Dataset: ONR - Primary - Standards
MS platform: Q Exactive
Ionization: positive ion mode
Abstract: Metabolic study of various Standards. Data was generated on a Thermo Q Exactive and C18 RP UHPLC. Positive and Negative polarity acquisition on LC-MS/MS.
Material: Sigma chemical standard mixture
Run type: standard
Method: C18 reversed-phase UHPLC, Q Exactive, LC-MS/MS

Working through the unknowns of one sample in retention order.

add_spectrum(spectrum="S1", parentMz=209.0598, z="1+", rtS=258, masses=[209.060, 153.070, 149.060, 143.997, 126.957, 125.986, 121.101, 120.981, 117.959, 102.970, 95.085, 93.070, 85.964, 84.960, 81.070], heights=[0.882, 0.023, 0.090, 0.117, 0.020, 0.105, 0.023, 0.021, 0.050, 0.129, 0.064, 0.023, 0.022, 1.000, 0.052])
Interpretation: Likely calcium adduct ion: CaC8H13N2O2+. (p = 0.62)

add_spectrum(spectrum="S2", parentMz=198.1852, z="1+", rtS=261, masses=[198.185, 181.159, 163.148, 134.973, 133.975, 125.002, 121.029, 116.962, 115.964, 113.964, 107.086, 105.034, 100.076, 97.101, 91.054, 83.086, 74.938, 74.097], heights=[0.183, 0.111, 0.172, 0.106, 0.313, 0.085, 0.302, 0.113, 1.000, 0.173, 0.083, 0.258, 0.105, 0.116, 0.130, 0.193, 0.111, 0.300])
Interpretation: The ion is C12H24NO+. This scan alone may not settle the call. Much of the strong signal is not assigned to this ion.

add_spectrum(spectrum="S3", parentMz=218.1546, z="1+", rtS=263, masses=[218.154, 154.975, 135.079, 92.058, 91.054, 88.076, 71.969], heights=[1.000, 0.118, 0.064, 0.054, 0.359, 0.062, 0.063], assignment=["precursor", "", "", "", "C7H7+", "C4H10NO+", ""])
Interpretation: Tentative composition C14H20NO+. (p = 0.68)

add_spectrum(spectrum="S4", parentMz=243.1955, z="1+", rtS=263, masses=[243.197, 225.185, 163.148, 125.097, 121.102, 119.086, 111.081, 107.086, 97.065, 95.086, 93.070, 85.065, 81.070, 79.055, 71.050, 69.070, 67.055, 55.055], heights=[0.118, 1.000, 0.108, 0.107, 0.171, 0.137, 0.121, 0.186, 0.365, 0.138, 0.136, 0.134, 0.472, 0.126, 0.147, 0.155, 0.266, 0.125], assignment=["precursor", "C14H25O2+ (loss of H2O)", "C12H19+ (loss of C2H8O3)", "C8H13O+", "C9H13+", "C9H11+", "C7H11O+", "C8H11+", "C6H9O+", "C7H11+", "C7H9+", "C5H9O+", "C6H9+", "C6H7+", "C4H7O+", "C5H9+", "C5H7+", "C4H7+"])
Interpretation: A weak lead: FA 12:1 ester of ethylene glycol, C14H26O3, [M+H]+. (p = 0.58)

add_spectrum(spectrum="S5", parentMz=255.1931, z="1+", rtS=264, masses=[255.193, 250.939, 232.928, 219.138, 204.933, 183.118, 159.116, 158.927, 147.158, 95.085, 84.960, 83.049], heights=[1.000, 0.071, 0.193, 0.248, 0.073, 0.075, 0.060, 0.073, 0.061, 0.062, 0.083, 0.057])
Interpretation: No annotation.

add_spectrum(spectrum="S6", parentMz=210.1853, z="1+", rtS=265, masses=[210.186, 192.175, 186.920, 163.148, 146.961, 133.101, 128.951, 126.092, 121.101, 109.101, 97.101, 95.086, 83.086, 81.070, 69.070, 67.055, 56.050, 55.055], heights=[1.000, 0.020, 0.019, 0.023, 0.192, 0.021, 0.367, 0.018, 0.023, 0.095, 0.018, 0.156, 0.058, 0.121, 0.046, 0.074, 0.055, 0.055], assignment=["precursor", "C13H22N+ (loss of H2O)", "", "C12H19+ (loss of CH5NO)", "", "C10H13+ (loss of C3H11NO)", "", "C7H12NO+ (loss of C6H12)", "C9H13+ (loss of C4H11NO)", "C8H13+", "C7H13+", "C7H11+", "C6H11+", "C6H9+", "C5H9+", "C5H7+", "C3H6N+", "C4H7+"])
Interpretation: Tentative composition C13H24NO+. (p = 0.53)

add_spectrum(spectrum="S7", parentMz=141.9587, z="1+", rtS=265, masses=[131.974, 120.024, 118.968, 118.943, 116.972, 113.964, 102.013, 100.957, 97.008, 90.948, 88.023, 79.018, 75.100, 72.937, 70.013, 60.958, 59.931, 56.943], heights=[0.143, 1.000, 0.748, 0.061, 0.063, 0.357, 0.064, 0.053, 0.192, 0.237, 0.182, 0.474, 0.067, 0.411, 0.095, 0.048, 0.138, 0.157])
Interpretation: Likely inorganic or metal-containing ion. This scan alone may not settle the call. (p = 0.78)

add_spectrum(spectrum="S8", parentMz=262.2379, z="1+", rtS=265, masses=[262.238, 214.217, 198.928, 129.877, 122.081, 99.986, 88.081, 88.076, 84.960, 74.060, 69.916, 65.920, 64.092, 60.045, 58.066, 57.070, 56.050], heights=[1.000, 0.421, 0.023, 0.016, 0.083, 0.018, 0.016, 0.040, 0.025, 0.069, 0.013, 0.015, 0.015, 0.019, 0.026, 0.018, 0.040], assignment=["precursor", "C13H28NO+ (loss of CH4O2)", "", "", "C4H12NO3+", "", "", "C4H10NO+", "", "C3H8NO+", "", "", "", "C2H6NO+", "C3H8N+", "C4H9+", "C3H6N+"])
Interpretation: Tentatively N,N-bis(2-hydroxyethyl)decan-1-amine oxide, CCCCCCCCCC[N+]([O-])(CCO)CCO or a related isomer (C14H31NO3, [M+H]+). (p = 0.63).
Possible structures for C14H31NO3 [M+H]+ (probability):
0.63 N,N-bis(2-hydroxyethyl)decan-1-amine oxide, CCCCCCCCCC[N+]([O-])(CCO)CCO
0.37 other

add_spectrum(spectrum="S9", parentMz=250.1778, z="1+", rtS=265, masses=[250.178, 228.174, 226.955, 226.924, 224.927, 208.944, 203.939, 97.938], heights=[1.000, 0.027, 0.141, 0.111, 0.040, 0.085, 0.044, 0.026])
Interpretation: Likely inorganic or metal-containing ion. (p = 0.80)

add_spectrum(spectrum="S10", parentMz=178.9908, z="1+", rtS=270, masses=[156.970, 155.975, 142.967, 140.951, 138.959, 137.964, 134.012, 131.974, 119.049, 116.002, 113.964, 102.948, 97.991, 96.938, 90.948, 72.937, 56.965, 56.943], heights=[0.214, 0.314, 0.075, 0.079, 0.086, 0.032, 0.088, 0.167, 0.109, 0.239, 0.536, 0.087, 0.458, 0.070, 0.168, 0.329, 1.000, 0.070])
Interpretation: Likely inorganic or metal-containing ion. (p = 0.80)

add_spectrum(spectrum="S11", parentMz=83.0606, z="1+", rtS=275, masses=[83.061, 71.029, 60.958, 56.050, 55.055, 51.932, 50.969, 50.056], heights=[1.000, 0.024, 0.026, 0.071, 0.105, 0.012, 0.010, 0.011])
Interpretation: Tentative composition C4H7N2+. This spectrum alone may not be enough to confirm it.

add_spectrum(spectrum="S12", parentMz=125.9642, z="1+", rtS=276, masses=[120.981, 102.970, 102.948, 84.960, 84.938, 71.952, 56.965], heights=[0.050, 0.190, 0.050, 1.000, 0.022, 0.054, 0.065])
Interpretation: Likely inorganic or metal-containing ion. (p = 0.80)

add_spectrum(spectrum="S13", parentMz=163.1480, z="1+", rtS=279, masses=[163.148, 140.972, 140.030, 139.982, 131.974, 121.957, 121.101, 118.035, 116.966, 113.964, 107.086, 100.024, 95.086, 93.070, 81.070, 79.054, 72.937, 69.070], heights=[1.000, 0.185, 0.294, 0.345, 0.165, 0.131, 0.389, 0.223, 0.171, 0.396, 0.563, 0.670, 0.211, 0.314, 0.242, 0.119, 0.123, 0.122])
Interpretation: The ion is C12H19+.

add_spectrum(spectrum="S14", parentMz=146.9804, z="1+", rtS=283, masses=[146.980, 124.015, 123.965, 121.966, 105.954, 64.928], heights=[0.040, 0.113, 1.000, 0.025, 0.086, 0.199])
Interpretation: Likely inorganic or metal-containing ion. (p = 0.80)

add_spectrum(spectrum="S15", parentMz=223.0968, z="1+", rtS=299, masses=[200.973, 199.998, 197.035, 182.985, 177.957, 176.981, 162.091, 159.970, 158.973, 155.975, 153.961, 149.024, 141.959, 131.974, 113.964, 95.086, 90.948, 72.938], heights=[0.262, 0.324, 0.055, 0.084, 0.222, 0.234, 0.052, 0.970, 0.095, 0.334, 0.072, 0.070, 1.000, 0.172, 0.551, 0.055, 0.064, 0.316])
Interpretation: Tentative composition C12H15O4+. Much of the strong signal is not assigned to this ion.

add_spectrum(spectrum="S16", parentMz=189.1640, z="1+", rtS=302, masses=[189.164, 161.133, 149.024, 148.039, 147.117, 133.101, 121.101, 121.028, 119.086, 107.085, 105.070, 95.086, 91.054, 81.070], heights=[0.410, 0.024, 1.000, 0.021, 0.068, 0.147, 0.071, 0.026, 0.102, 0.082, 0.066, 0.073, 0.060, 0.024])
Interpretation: The ion is C14H21+. Much of the strong signal is not assigned to this ion.

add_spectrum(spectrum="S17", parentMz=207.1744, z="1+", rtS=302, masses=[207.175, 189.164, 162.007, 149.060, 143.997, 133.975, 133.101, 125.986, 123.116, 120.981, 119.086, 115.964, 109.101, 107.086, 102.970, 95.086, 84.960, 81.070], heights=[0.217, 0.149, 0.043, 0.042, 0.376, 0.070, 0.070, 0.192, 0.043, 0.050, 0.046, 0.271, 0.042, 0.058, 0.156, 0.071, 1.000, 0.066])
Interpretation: The ion is C14H23O+. Much of the strong signal is not assigned to this ion.

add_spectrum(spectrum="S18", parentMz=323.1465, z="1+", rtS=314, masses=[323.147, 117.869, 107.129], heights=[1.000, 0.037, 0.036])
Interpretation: Tentative composition C15H24NaO6+. This scan alone may not settle the call.

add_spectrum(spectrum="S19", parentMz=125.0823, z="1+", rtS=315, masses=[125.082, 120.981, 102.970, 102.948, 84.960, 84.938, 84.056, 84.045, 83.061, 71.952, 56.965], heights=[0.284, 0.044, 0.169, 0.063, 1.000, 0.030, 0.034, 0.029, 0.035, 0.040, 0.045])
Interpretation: Likely inorganic or metal-containing ion. (p = 0.80)

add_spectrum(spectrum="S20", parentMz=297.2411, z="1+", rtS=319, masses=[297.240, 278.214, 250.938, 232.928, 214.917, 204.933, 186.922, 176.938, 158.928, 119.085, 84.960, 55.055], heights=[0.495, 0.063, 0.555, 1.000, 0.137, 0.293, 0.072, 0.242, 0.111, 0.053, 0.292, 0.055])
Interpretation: Likely inorganic or metal-containing ion. (p = 0.80)

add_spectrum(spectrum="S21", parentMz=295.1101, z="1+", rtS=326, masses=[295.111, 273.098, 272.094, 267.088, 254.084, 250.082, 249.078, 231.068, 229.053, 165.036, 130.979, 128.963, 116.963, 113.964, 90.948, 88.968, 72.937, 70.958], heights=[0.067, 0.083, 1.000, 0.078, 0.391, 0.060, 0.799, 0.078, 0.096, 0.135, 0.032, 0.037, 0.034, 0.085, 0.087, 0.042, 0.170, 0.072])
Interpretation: Likely iron adduct ion: FeC13H23N2O2+. (p = 0.70)

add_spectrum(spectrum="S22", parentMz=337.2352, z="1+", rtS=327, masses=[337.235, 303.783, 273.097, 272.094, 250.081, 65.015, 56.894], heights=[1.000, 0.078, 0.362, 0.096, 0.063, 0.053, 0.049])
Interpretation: Tentative composition C18H34NaO4+.

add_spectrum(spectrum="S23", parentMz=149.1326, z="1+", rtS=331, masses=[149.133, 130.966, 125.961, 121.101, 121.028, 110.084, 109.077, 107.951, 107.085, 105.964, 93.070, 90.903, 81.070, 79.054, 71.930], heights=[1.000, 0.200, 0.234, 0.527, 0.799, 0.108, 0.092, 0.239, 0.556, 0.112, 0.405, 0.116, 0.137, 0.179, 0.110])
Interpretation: The ion is C11H17+. This scan alone may not settle the call.

add_spectrum(spectrum="S24", parentMz=341.2691, z="1+", rtS=336, masses=[341.267, 209.191, 153.128, 135.117, 133.086, 128.005, 89.060, 51.952], heights=[0.092, 0.126, 0.033, 0.050, 0.524, 0.025, 1.000, 0.021], assignment=["precursor", "C14H25O+", "", "C10H15+", "", "", "", ""])
Interpretation: Likely formula C20H36O4 ([M+H]+, ion C20H37O4+). (p = 0.84)

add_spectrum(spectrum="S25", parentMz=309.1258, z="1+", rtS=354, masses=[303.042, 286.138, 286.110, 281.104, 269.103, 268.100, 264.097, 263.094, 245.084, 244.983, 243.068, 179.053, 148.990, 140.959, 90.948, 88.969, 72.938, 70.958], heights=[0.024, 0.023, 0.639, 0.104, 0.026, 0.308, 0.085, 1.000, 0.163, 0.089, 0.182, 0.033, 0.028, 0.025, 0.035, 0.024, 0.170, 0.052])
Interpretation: Likely iron adduct ion: FeC14H25N2O2+. (p = 0.58)
